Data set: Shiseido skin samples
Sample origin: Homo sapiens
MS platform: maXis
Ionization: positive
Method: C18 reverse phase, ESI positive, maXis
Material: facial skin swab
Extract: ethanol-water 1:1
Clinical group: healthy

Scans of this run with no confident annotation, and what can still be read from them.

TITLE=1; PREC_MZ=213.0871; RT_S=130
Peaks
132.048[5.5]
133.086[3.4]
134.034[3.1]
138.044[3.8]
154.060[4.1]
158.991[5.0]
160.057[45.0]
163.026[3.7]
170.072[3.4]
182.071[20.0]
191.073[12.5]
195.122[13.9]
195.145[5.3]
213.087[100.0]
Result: Unknown.

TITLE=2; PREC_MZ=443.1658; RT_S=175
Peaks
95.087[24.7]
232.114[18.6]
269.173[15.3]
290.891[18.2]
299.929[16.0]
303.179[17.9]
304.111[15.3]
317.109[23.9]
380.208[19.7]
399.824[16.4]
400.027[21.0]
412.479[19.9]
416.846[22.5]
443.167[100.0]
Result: Small ions: 95.087 C7H11+.

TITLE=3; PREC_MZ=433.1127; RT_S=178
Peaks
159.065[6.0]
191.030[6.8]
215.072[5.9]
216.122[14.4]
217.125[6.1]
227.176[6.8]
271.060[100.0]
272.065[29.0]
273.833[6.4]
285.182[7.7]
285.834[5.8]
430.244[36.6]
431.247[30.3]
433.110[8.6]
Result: Composition C21H21O10+; not identified further. Some main peaks are unassigned, so the spectrum may be mixed.

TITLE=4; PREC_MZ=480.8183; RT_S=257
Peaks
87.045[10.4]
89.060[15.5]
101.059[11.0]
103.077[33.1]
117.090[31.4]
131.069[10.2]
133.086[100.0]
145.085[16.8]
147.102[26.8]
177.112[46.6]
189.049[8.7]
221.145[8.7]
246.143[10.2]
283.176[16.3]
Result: Small ions: 89.060 C4H9O2+, 87.045 C4H7O2+. Possible markers: 89.060 (polyethylene glycol unit).

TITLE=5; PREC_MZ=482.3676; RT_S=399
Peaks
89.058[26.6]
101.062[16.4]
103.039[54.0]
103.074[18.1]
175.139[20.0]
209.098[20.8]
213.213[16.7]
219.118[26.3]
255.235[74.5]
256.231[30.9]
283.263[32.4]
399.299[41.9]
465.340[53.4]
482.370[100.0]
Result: Mass differences fit NH3 to 465.340. Small ions: 89.058 C4H9O2+. Possible markers: 89.058 (polyethylene glycol unit).

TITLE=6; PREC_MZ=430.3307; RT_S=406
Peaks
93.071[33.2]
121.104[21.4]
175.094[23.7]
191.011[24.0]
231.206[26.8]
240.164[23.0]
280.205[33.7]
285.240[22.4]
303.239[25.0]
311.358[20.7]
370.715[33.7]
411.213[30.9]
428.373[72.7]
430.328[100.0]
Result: Small ions: 93.071 C7H9+.

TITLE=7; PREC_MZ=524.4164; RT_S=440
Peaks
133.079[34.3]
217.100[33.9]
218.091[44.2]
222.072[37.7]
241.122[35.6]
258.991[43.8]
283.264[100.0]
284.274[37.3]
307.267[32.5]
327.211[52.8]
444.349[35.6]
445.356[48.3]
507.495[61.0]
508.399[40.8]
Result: Composition C27H58NO8+; not identified further. This scan alone may not settle the call.

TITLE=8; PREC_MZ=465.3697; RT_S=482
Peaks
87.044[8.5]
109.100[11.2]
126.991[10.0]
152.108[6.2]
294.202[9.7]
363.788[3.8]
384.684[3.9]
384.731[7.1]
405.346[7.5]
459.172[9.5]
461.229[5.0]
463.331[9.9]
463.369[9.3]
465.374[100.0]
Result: Mass differences fit C2H4O2 to 405.346. Small ions: 87.044 C4H7O2+.

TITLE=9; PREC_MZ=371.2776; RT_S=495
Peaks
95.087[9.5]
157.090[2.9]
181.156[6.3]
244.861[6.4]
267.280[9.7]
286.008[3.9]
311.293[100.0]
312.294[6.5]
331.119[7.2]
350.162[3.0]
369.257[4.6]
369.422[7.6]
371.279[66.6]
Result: Tentative formulas, best first: C21H39O5+ (score 0.13, explains 33%). Small ions: 95.087 C7H11+.
